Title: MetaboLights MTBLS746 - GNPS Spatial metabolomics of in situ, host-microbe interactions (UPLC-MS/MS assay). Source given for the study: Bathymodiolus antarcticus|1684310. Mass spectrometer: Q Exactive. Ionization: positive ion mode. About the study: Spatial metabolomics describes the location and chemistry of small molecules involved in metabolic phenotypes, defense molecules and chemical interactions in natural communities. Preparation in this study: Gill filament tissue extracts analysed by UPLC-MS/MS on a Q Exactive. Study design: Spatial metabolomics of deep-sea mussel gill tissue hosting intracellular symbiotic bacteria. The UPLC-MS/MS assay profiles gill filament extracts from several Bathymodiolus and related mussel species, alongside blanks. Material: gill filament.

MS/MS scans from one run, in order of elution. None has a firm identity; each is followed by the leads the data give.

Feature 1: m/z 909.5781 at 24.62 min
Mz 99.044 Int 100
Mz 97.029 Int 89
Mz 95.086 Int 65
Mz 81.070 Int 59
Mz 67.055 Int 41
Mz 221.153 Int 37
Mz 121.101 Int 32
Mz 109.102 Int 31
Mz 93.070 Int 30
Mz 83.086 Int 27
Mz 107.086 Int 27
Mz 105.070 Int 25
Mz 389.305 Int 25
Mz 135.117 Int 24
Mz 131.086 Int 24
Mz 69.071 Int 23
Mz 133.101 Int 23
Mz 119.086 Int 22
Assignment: Low-mass fragments fit 135.117 C10H15+, 133.101 C10H13+, 131.086 C10H11+, 121.101 C9H13+, 119.086 C9H11+, 109.102 C8H13+, 107.086 C8H11+, 105.070 C8H9+, 99.044 C5H7O2+, 97.029 C5H5O2+, 95.086 C7H11+, 93.070 C7H9+, 83.086 C6H11+, 81.070 C6H9+, 69.071 C5H9+, 67.055 C5H7+.

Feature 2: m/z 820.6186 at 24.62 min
Mz 184.073 Int 100 = C5H15NO4P+
Mz 146.982 Int 14
Mz 86.097 Int 13 = C5H12N+
Mz 83.086 Int 6 = C6H11+
Mz 97.102 Int 5 = C7H13+
Mz 69.071 Int 5 = C5H9+
Mz 637.552 Int 3
Mz 111.117 Int 3
Mz 615.570 Int 3
Mz 57.071 Int 3
Mz 283.263 Int 3
Mz 761.544 Int 2
Mz 95.086 Int 2
Assignment: Likely the lipid PC O-40:6 (C48H86NO7P, [M+H]+).

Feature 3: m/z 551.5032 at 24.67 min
Mz 311.258 Int 100
Mz 83.086 Int 75 = C6H11+
Mz 69.071 Int 74 = C5H9+
Mz 97.102 Int 68 = C7H13+
Mz 81.070 Int 33 = C6H9+
Mz 95.086 Int 31 = C7H11+
Mz 57.071 Int 30 = C4H9+
Mz 111.117 Int 27 = C8H15+
Mz 71.086 Int 24 = C5H11+
Mz 121.101 Int 21 = C9H13+
Mz 439.203 Int 20
Mz 135.117 Int 19 = C10H15+
Mz 55.055 Int 18 = C4H7+
Mz 109.101 Int 18 = C8H13+
Mz 67.055 Int 16 = C5H7+
Mz 495.265 Int 15
Mz 85.102 Int 15 = C6H13+
Mz 57.034 Int 14 = C3H5O+
Assignment: Tentative composition C35H67O4+.

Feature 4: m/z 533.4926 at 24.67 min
Mz 69.071 Int 100 = C5H9+
Mz 83.086 Int 85 = C6H11+
Mz 97.102 Int 74 = C7H13+
Mz 57.071 Int 35 = C4H9+
Mz 111.117 Int 28 = C8H15+
Mz 55.055 Int 27 = C4H7+
Mz 71.086 Int 24 = C5H11+
Mz 57.034 Int 15 = C3H5O+
Mz 95.086 Int 15 = C7H11+
Mz 81.070 Int 14 = C6H9+
Mz 85.102 Int 14 = C6H13+
Mz 109.101 Int 9 = C8H13+
Mz 67.055 Int 9 = C5H7+
Mz 121.101 Int 6 = C9H13+
Mz 123.117 Int 5 = C9H15+
Mz 135.117 Int 5 = C10H15+
Mz 125.133 Int 4 = C9H17+
Mz 93.070 Int 3
Assignment: Tentative composition C35H65O3+. This ion alone may not settle the call.

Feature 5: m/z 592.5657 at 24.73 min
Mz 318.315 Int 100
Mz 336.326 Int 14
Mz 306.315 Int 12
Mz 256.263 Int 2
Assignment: The ion is C38H74NO3+.

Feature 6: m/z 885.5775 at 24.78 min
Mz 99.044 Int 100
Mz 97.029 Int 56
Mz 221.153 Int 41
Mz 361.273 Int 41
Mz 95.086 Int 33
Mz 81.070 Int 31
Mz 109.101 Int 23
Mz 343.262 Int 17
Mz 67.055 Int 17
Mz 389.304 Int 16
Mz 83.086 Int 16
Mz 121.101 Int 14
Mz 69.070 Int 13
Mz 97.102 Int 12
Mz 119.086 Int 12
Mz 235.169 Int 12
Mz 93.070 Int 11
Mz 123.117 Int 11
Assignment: Low-mass fragments fit 123.117 C9H15+, 121.101 C9H13+, 119.086 C9H11+, 109.101 C8H13+, 99.044 C5H7O2+, 97.102 C7H13+, 97.029 C5H5O2+, 95.086 C7H11+, 93.070 C7H9+, 83.086 C6H11+, 81.070 C6H9+, 69.070 C5H9+, 67.055 C5H7+.

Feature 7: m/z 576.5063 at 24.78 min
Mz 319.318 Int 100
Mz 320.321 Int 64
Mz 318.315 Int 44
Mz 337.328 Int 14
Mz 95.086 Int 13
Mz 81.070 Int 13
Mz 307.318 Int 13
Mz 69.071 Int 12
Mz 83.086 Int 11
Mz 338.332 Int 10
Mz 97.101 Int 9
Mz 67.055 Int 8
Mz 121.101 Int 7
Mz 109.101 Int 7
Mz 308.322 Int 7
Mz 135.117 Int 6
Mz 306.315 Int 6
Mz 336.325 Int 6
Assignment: Low-mass fragments fit 135.117 C10H15+, 121.101 C9H13+, 109.101 C8H13+, 97.101 C7H13+, 95.086 C7H11+, 83.086 C6H11+, 81.070 C6H9+, 69.071 C5H9+, 67.055 C5H7+.

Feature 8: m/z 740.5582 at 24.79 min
Mz 335.257 Int 100
Mz 93.070 Int 64 = C7H9+
Mz 95.086 Int 57 = C7H11+
Mz 406.307 Int 56
Mz 308.331 Int 53
Mz 81.070 Int 51 = C6H9+
Mz 121.101 Int 49 = C9H13+
Mz 177.164 Int 43 = C13H21+
Mz 107.086 Int 38 = C8H11+
Mz 67.055 Int 36 = C5H7+
Mz 129.055 Int 36 = C6H9O3+
Mz 243.210 Int 33
Mz 79.055 Int 32 = C6H7+
Mz 109.101 Int 28 = C8H13+
Mz 135.117 Int 26 = C10H15+
Mz 363.289 Int 24
Mz 83.086 Int 23 = C6H11+
Mz 69.070 Int 23 = C5H9+
Assignment: The ion is C42H79NO7P+. Class: Glycerophospholipids.

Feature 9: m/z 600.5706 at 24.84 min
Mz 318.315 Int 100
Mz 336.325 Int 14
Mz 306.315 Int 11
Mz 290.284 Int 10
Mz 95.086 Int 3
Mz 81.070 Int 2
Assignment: The ion is C40H74NO2+.

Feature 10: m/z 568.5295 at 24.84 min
Mz 311.257 Int 100
Mz 97.102 Int 35 = C7H13+
Mz 83.086 Int 35 = C6H11+
Mz 69.071 Int 33 = C5H9+
Mz 57.071 Int 18 = C4H9+
Mz 111.117 Int 16 = C8H15+
Mz 71.086 Int 15 = C5H11+
Mz 95.086 Int 15 = C7H11+
Mz 81.070 Int 14 = C6H9+
Mz 109.101 Int 11 = C8H13+
Mz 85.102 Int 10 = C6H13+
Mz 55.055 Int 9 = C4H7+
Mz 135.117 Int 8 = C10H15+
Mz 121.101 Int 8 = C9H13+
Mz 67.055 Int 7 = C5H7+
Mz 123.117 Int 7 = C9H15+
Mz 533.492 Int 7
Mz 237.221 Int 7 = C16H29O+
Assignment: The ion is C35H70NO4+. Class: Glycerolipids.

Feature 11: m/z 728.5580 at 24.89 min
Mz 337.273 Int 100
Mz 95.086 Int 46 = C7H11+
Mz 392.292 Int 41
Mz 81.070 Int 38 = C6H9+
Mz 294.315 Int 34
Mz 109.101 Int 31 = C8H13+
Mz 245.226 Int 28
Mz 129.055 Int 23 = C6H9O3+
Mz 83.086 Int 23 = C6H11+
Mz 67.055 Int 20 = C5H7+
Mz 69.071 Int 20 = C5H9+
Mz 97.102 Int 19 = C7H13+
Mz 97.065 Int 19 = C6H9O+
Mz 161.132 Int 19 = C12H17+
Mz 123.117 Int 18 = C9H15+
Mz 121.101 Int 16 = C9H13+
Mz 133.101 Int 13 = C10H13+
Mz 93.070 Int 12 = C7H9+
Assignment: The ion is C41H79NO7P+. Class: Glycerophospholipids.

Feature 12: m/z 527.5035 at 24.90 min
Mz 299.258 Int 100
Mz 57.071 Int 57 = C4H9+
Mz 71.086 Int 55 = C5H11+
Mz 85.102 Int 42 = C6H13+
Mz 57.034 Int 20 = C3H5O+
Mz 95.086 Int 19 = C7H11+
Mz 83.086 Int 13 = C6H11+
Mz 81.070 Int 13 = C6H9+
Mz 69.071 Int 13 = C5H9+
Mz 109.101 Int 12 = C8H13+
Mz 75.045 Int 10 = C3H7O2+
Mz 97.102 Int 9 = C7H13+
Mz 123.117 Int 9 = C9H15+
Mz 243.232 Int 8 = C15H31O2+
Mz 111.117 Int 7 = C8H15+
Mz 137.133 Int 5 = C10H17+
Mz 67.055 Int 4
Mz 89.060 Int 3
Assignment: The ion is C33H67O4+. Class: Glycerolipids.

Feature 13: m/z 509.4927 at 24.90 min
Mz 71.086 Int 100 = C5H11+
Mz 57.071 Int 97 = C4H9+
Mz 85.102 Int 71 = C6H13+
Mz 57.034 Int 31 = C3H5O+
Mz 99.117 Int 6 = C7H15+
Mz 83.086 Int 6 = C6H11+
Mz 69.071 Int 6 = C5H9+
Mz 95.086 Int 5 = C7H11+
Mz 97.102 Int 5 = C7H13+
Mz 81.070 Int 5 = C6H9+
Mz 93.037 Int 4
Mz 109.101 Int 3
Mz 111.117 Int 3
Mz 113.133 Int 2
Mz 123.117 Int 2
Assignment: Tentative composition C33H65O3+.

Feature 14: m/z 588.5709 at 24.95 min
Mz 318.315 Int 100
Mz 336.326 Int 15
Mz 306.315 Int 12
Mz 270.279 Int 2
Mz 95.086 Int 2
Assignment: The ion is C39H74NO2+.

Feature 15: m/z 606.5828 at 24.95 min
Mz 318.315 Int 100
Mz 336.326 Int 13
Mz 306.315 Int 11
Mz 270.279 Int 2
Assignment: The ion is C39H76NO3+.

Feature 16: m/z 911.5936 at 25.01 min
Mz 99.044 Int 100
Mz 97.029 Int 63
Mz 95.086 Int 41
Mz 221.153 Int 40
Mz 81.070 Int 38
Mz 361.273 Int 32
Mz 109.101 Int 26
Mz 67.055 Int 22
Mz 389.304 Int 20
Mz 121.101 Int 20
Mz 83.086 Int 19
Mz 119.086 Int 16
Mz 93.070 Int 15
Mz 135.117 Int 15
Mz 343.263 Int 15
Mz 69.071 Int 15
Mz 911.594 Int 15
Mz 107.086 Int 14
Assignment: Low-mass fragments fit 135.117 C10H15+, 121.101 C9H13+, 119.086 C9H11+, 109.101 C8H13+, 107.086 C8H11+, 99.044 C5H7O2+, 97.029 C5H5O2+, 95.086 C7H11+, 93.070 C7H9+, 83.086 C6H11+, 81.070 C6H9+, 69.071 C5H9+, 67.055 C5H7+.

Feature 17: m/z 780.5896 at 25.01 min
Mz 391.320 Int 100
Mz 95.086 Int 90 = C7H11+
Mz 81.070 Int 88 = C6H9+
Mz 393.336 Int 87
Mz 109.101 Int 54 = C8H13+
Mz 363.289 Int 54
Mz 67.055 Int 49 = C5H7+
Mz 121.101 Int 48 = C9H13+
Mz 83.086 Int 45 = C6H11+
Mz 69.071 Int 41 = C5H9+
Mz 135.117 Int 33 = C10H15+
Mz 93.070 Int 32 = C7H9+
Mz 365.304 Int 31
Mz 107.086 Int 30 = C8H11+
Mz 390.276 Int 29 = C24H38O4+•
Mz 97.102 Int 26 = C7H13+
Mz 123.117 Int 21 = C9H15+
Mz 133.101 Int 21 = C10H13+
Assignment: The ion is C45H83NO7P+. Class: Glycerophospholipids.

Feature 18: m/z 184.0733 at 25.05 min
Mz 184.073 Int 100 = C5H15NO4P+ (precursor)
Mz 86.097 Int 27 = C5H12N+ (loss of H3PO4)
Mz 125.000 Int 10 = C2H6O4P+ (loss of C3H9N)
Mz 60.082 Int 6 = C3H10N+
Mz 104.107 Int 1
Assignment: The ion is C5H15NO4P+.
Possible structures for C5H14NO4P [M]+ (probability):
  Phosphocholine, C[N+](C)(C)CCOP(=O)([O-])O: 0.48
  other: 0.52

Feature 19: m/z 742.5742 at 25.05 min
Mz 365.305 Int 100
Mz 95.086 Int 59 = C7H11+
Mz 81.070 Int 52 = C6H9+
Mz 378.276 Int 43 = C23H38O4+•
Mz 109.101 Int 38 = C8H13+
Mz 129.055 Int 35 = C6H9O3+
Mz 337.273 Int 34
Mz 280.300 Int 32
Mz 83.086 Int 31 = C6H11+
Mz 273.257 Int 29
Mz 69.071 Int 27 = C5H9+
Mz 121.101 Int 27 = C9H13+
Mz 97.065 Int 25 = C6H9O+
Mz 97.102 Int 25 = C7H13+
Mz 67.055 Int 24 = C5H7+
Mz 161.132 Int 23 = C12H17+
Mz 184.073 Int 19 = C5H15NO4P+
Mz 123.117 Int 19 = C9H15+
Assignment: Tentative composition C42H81NO7P+.

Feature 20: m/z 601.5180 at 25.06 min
Mz 95.086 Int 100 = C7H11+
Mz 81.070 Int 92 = C6H9+
Mz 69.071 Int 61 = C5H9+
Mz 67.055 Int 58 = C5H7+
Mz 83.086 Int 56 = C6H11+
Mz 109.101 Int 55 = C8H13+
Mz 121.101 Int 52 = C9H13+
Mz 97.102 Int 42 = C7H13+
Mz 135.117 Int 39 = C10H15+
Mz 123.117 Int 29 = C9H15+
Mz 93.070 Int 28 = C7H9+
Mz 311.258 Int 26
Mz 107.086 Int 24 = C8H11+
Mz 55.055 Int 19 = C4H7+
Mz 57.071 Int 19 = C4H9+
Mz 79.055 Int 17 = C6H7+
Mz 97.065 Int 17 = C6H9O+
Mz 601.518 Int 17 = C39H69O4+ (precursor)
Assignment: C39H69O4+; most likely C39H70O5 as [M+H-H2O]+. No structure assigned. Class: Glycerolipids.

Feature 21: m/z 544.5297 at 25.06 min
Mz 299.258 Int 100
Mz 71.086 Int 46 = C5H11+
Mz 57.071 Int 44 = C4H9+
Mz 85.102 Int 33 = C6H13+
Mz 95.086 Int 13 = C7H11+
Mz 57.034 Int 13 = C3H5O+
Mz 81.070 Int 12 = C6H9+
Mz 509.492 Int 9 = C33H65O3+ (loss of H2O + NH3)
Mz 123.117 Int 9 = C9H15+
Mz 83.086 Int 9 = C6H11+
Mz 355.284 Int 8
Mz 97.102 Int 8 = C7H13+
Mz 109.101 Int 8 = C8H13+
Mz 69.071 Int 7 = C5H9+
Mz 75.045 Int 7 = C3H7O2+
Mz 155.143 Int 6 = C10H19O+
Mz 111.117 Int 6 = C8H15+
Mz 99.117 Int 5 = C7H15+
Assignment: The ion is C33H70NO4+. Class: Glycerolipids.

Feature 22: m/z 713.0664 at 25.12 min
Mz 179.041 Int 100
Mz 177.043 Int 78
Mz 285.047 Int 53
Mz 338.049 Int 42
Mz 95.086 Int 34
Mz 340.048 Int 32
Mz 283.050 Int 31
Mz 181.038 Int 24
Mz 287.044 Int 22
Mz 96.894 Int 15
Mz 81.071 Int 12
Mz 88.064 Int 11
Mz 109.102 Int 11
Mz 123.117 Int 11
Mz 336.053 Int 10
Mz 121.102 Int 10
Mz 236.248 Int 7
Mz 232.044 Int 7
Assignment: Low-mass fragments fit 123.117 C9H15+, 121.102 C9H13+, 109.102 C8H13+, 95.086 C7H11+, 81.071 C6H9+.

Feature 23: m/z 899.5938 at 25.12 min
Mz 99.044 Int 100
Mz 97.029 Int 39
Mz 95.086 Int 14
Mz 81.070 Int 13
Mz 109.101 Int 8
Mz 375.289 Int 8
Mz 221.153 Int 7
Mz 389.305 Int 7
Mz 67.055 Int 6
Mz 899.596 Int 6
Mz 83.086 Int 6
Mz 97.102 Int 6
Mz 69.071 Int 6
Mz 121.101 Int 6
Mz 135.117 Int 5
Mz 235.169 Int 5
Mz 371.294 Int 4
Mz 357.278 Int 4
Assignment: Low-mass fragments fit 135.117 C10H15+, 121.101 C9H13+, 109.101 C8H13+, 99.044 C5H7O2+, 97.102 C7H13+, 97.029 C5H5O2+, 95.086 C7H11+, 83.086 C6H11+, 81.070 C6H9+, 69.071 C5H9+, 67.055 C5H7+.

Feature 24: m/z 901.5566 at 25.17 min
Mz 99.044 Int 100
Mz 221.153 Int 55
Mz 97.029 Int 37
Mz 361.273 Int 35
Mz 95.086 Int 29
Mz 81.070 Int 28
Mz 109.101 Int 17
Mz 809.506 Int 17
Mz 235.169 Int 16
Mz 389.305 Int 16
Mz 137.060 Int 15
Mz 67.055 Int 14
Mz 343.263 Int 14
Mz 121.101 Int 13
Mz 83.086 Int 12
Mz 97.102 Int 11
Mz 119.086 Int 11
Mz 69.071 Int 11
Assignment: Low-mass fragments fit 121.101 C9H13+, 119.086 C9H11+, 109.101 C8H13+, 99.044 C5H7O2+, 97.102 C7H13+, 97.029 C5H5O2+, 95.086 C7H11+, 83.086 C6H11+, 81.070 C6H9+, 69.071 C5H9+, 67.055 C5H7+.

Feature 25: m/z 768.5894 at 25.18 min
Mz 365.305 Int 100
Mz 95.086 Int 89 = C7H11+
Mz 81.070 Int 70 = C6H9+
Mz 363.289 Int 50
Mz 109.102 Int 50 = C8H13+
Mz 67.055 Int 44 = C5H7+
Mz 121.101 Int 44 = C9H13+
Mz 404.292 Int 44 = C21H43NO4P+
Mz 184.073 Int 43 = C5H15NO4P+
Mz 69.071 Int 39 = C5H9+
Mz 83.086 Int 38 = C6H11+
Mz 129.055 Int 34 = C6H9O3+
Mz 97.065 Int 31 = C6H9O+
Mz 306.315 Int 31
Mz 97.102 Int 28 = C7H13+
Mz 273.257 Int 27 = C20H33+
Mz 351.289 Int 26
Mz 123.117 Int 26 = C9H15+
Assignment: Tentative composition C44H83NO7P+.
